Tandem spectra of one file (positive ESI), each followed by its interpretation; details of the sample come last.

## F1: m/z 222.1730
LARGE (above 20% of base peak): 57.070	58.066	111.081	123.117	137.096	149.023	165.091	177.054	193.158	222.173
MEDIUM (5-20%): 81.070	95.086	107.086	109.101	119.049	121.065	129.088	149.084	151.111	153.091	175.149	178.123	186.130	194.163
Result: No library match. Formula: undetermined. Low-mass fragments fit 58.066 C3H8N+, 57.070 C4H9+. Elutes at 8.2 min.

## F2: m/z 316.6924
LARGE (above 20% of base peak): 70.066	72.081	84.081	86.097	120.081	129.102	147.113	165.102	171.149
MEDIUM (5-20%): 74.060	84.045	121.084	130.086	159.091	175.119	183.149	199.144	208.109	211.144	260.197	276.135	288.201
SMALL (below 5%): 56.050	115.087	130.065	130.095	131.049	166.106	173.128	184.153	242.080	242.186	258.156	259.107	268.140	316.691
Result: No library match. Formula: undetermined. Low-mass fragments fit 86.097 C5H12N+, 84.081 C5H10N+, 84.045 C4H6NO+, 74.060 C3H8NO+, 72.081 C4H10N+, 70.066 C4H8N+. Elutes at 8.3 min.

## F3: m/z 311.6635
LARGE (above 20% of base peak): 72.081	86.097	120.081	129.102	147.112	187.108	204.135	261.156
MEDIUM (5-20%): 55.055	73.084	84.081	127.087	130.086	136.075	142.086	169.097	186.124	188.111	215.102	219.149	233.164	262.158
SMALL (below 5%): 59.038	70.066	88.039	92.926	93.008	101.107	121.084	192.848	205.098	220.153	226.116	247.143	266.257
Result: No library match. Formula: undetermined. Low-mass fragments fit 86.097 C5H12N+, 84.081 C5H10N+, 72.081 C4H10N+, 55.055 C4H7+. Elutes at 8.3 min.

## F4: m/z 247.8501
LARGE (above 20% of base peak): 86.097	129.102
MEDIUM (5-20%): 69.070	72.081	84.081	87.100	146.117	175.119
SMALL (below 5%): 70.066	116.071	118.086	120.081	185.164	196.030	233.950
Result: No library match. Formula: undetermined. Elutes at 8.4 min.

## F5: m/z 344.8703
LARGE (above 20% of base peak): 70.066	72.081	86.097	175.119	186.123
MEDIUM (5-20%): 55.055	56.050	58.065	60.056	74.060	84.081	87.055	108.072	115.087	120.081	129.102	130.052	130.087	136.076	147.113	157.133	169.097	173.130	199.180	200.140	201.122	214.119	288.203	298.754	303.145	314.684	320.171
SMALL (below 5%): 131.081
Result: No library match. Formula: undetermined. Low-mass fragments fit 136.076 C8H10NO+, 130.087 C6H12NO2+, 120.081 C8H10N+, 115.087 C5H11N2O+, 87.055 C3H7N2O+, 86.097 C5H12N+, 84.081 C5H10N+, 74.060 C3H8NO+, 72.081 C4H10N+, 70.066 C4H8N+, 58.065 C3H8N+, 55.055 C4H7+. Elutes at 8.4 min.

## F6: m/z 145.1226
LARGE (above 20% of base peak): 55.055 [C4H7+ (loss of C4H10O2)]	57.070 [C4H9+ (loss of C4H8O2)]	71.049 [C4H7O+ (loss of C4H10O)]	118.967	119.975	127.112 [C8H15O+ (loss of H2O)]	134.962
MEDIUM (5-20%): 56.058	57.034 [C3H5O+ (loss of C5H12O)]	67.055 [C5H7+ (loss of C3H10O2)]	69.070 [C5H9+ (loss of C3H8O2)]	77.941	83.086 [C6H11+ (loss of C2H6O2)]	87.937	109.102 [C8H13+ (loss of 2 H2O)]	116.952	117.960	118.065	145.122 [precursor]
Result: Ion C8H17O2+, likely [M+H]+ of C8H16O2; structure open. Elutes at 8.4 min.
Ranked candidates for C8H16O2 [M+H]+: 5-Hydroxy-4-octanone, CCCC(=O)C(O)CCC: 22%; 2-methyl-5-propan-2-yloxolan-3-ol, CC(C)C1CC(O)C(C)O1: 8%; 4-hydroxy-3,5-dimethylhexan-2-one, CC(=O)C(C)C(O)C(C)C: 5%; 3-hydroxy-2,2,4-trimethylpentanal, CC(C)C(O)C(C)(C)C=O: 3%; not listed: 62%

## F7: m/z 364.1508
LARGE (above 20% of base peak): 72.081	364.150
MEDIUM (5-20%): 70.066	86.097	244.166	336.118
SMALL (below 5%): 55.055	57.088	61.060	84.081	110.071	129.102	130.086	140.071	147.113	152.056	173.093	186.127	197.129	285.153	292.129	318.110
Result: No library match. Formula candidates: C17H22N3O6+ 0.16. Low-mass fragments fit 147.113 C6H15N2O2+, 140.071 C7H10NO2+, 130.086 C6H12NO2+, 129.102 C6H13N2O+, 86.097 C5H12N+, 84.081 C5H10N+, 72.081 C4H10N+, 70.066 C4H8N+, 55.055 C4H7+. Elutes at 8.5 min.

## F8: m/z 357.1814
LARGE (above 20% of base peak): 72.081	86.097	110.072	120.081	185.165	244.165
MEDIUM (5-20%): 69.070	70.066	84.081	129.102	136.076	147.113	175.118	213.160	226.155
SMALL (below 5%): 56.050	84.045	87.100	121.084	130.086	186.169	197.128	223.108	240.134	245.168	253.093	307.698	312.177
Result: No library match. Formula: undetermined. Low-mass fragments fit 147.113 C6H15N2O2+, 136.076 C8H10NO+, 129.102 C6H13N2O+, 120.081 C8H10N+, 110.072 C5H8N3+, 86.097 C5H12N+, 84.081 C5H10N+, 72.081 C4H10N+, 70.066 C4H8N+, 69.070 C5H9+. Elutes at 8.5 min.

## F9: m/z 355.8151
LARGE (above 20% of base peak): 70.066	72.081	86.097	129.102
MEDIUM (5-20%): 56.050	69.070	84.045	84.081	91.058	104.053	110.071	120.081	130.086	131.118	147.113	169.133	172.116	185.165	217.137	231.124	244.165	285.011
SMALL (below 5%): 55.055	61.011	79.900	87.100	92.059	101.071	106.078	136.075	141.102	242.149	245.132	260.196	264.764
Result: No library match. Formula: undetermined. Low-mass fragments fit 147.113 C6H15N2O2+, 131.118 C6H15N2O+, 130.086 C6H12NO2+, 129.102 C6H13N2O+, 120.081 C8H10N+, 110.071 C5H8N3+, 86.097 C5H12N+, 84.081 C5H10N+, 84.045 C4H6NO+, 72.081 C4H10N+, 70.066 C4H8N+, 69.070 C5H9+, 56.050 C3H6N+. Elutes at 8.5 min.

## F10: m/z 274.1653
LARGE (above 20% of base peak): 88.040 [C3H6NO2+]	144.102 [C7H14NO2+]	274.165 [precursor]
MEDIUM (5-20%): 72.081 [C4H10N+]	84.081 [C5H10N+]	86.097 [C5H12N+]	129.102
SMALL (below 5%): 84.939	120.081 [C8H10N+]	159.103	225.145	228.159
Result: Tentative composition C13H24NO5+. Elutes at 8.5 min.

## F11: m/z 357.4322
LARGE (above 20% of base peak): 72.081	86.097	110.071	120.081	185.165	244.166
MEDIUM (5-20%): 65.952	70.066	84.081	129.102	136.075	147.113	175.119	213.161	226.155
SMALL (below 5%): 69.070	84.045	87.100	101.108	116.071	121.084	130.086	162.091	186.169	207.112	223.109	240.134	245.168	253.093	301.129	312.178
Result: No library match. Formula: undetermined. Low-mass fragments fit 147.113 C6H15N2O2+, 120.081 C8H10N+, 110.071 C5H8N3+, 86.097 C5H12N+, 84.081 C5H10N+, 72.081 C4H10N+, 70.066 C4H8N+. Elutes at 8.5 min.

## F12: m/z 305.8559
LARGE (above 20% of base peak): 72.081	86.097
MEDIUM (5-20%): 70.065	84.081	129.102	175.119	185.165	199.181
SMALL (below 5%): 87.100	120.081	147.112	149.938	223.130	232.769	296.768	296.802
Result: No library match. Formula: undetermined. Low-mass fragments fit 86.097 C5H12N+, 84.081 C5H10N+, 72.081 C4H10N+, 70.065 C4H8N+. Elutes at 8.5 min.

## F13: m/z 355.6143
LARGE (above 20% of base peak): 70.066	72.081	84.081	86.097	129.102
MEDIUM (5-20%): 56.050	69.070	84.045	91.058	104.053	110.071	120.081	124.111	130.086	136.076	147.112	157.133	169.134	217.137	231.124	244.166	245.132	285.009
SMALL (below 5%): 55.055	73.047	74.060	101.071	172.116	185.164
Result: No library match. Formula: undetermined. Low-mass fragments fit 129.102 C6H13N2O+, 120.081 C8H10N+, 110.071 C5H8N3+, 86.097 C5H12N+, 84.081 C5H10N+, 84.045 C4H6NO+, 72.081 C4H10N+, 70.066 C4H8N+, 69.070 C5H9+, 56.050 C3H6N+. Elutes at 8.6 min.

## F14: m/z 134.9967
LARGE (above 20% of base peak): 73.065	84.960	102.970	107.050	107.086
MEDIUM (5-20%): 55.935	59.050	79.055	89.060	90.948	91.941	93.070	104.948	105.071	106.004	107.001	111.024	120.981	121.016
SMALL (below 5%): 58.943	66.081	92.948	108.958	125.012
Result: Reads as metal adduct ion. Elutes at 8.6 min.

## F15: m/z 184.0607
LARGE (above 20% of base peak): 105.034 [C7H5O+ (loss of CH5NO3)]	152.034 [C7H6NO3+ (loss of CH4O)]
MEDIUM (5-20%): 85.029 [C4H5O2+ (loss of C4H5NO2)]	114.956	117.980	132.967	161.969	184.060 [precursor]
SMALL (below 5%): 57.070	100.039	106.037	113.964	115.964	116.972	124.039 [C6H6NO2+ (loss of C2H4O2)]	131.975	133.974	150.977	153.038
Result: Ion C8H10NO4+, likely [M+H]+ of C8H9NO4; structure open. Elutes at 8.6 min.

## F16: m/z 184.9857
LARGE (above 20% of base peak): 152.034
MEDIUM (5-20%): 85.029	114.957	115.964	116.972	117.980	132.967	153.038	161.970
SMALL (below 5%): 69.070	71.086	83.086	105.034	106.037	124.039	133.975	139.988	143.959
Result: Reads as inorganic or metal-containing ion. A better scan would help confirm this. Elutes at 8.6 min.

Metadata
Organism: Pavona decussata
Acquired on: ThermoTM Q-ExactiveTM mass spectrometer
Preparation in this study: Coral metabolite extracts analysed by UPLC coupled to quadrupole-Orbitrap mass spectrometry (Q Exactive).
Material: coral
Data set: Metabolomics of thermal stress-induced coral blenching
